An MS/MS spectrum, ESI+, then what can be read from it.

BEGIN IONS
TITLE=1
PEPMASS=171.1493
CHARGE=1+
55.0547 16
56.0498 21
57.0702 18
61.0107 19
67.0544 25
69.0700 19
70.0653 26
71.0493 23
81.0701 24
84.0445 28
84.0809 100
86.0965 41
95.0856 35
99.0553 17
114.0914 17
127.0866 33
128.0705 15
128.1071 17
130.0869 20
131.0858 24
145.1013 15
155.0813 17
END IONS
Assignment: C9H19N2O+; most likely C9H18N2O as [M+H]+. No structure assigned. A better scan would help confirm this. Estimated probability 0.71. tR 0.1 min.

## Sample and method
Species: Mus musculus
MS platform: Q Exactive
Run details: method: C8 reverse phase, positive mode, Q Exactive ddMS2; distance from anus: 25 cm; health: Chagas disease; time: 89 days post infection; treatment: Trypanosoma cruzi infection; setting: jejunum; material: small intestine tissue
Study: Mice GIMap Small-Intestine Positive
